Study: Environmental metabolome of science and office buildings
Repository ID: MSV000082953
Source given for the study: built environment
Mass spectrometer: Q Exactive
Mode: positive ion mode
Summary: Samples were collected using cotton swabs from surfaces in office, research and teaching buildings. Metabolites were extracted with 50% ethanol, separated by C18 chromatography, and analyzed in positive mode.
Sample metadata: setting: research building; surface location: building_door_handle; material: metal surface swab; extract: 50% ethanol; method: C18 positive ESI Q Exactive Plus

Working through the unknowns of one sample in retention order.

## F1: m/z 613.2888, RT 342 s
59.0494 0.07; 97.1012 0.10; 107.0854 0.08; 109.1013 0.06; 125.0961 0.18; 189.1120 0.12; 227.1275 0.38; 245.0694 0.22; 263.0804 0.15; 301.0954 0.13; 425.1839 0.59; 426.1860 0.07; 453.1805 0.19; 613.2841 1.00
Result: Small ions: 125.0961 C8H13O+, 109.1013 C8H13+, 107.0854 C8H11+, 97.1012 C7H13+, 59.0494 C3H7O+.

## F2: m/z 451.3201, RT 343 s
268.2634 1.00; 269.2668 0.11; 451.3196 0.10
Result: Ion C22H47N2O5S+, likely [M+H]+ of C22H46N2O5S; structure open.
Ranked candidates for C22H46N2O5S [M+H]+: CCCCCCCCCCCCCC(=O)NCCC[N+](C)(C)CC(O)CS(=O)(=O)[O-]: 0.49; none of these: 0.51
Peak formulas, by exact mass: 268.2634 C17H34NO+; 451.3196 C22H47N2O5S+ precursor

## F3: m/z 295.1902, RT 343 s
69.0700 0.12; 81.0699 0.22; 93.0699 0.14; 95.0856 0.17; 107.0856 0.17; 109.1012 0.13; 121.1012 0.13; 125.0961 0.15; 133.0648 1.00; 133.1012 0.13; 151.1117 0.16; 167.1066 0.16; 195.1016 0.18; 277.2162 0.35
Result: Ion C17H27O4+, likely [M+H]+ of C17H26O4; structure open. A better scan would help confirm this.
Ranked candidates for C17H26O4 [M+H]+: 6-Gingerol, CCCCCC(O)CC(=O)CCc1ccc(O)c(OC)c1: 0.11; 5-hydroxy-1-[4-hydroxy-3-(hydroxymethyl)phenyl]decan-3-one, CCCCCC(O)CC(=O)CCc1ccc(O)c(CO)c1: 0.03; none of these: 0.86
Peak formulas, by exact mass: 69.0700 C5H9+; 81.0699 C6H9+; 93.0699 C7H9+; 95.0856 C7H11+; 107.0856 C8H11+; 109.1012 C8H13+; 121.1012 C9H13+; 125.0961 C8H13O+; 133.0648 C9H9O+; 133.1012 C10H13+; 151.1117 C10H15O+; 167.1066 C10H15O2+; 195.1016 C11H15O3+
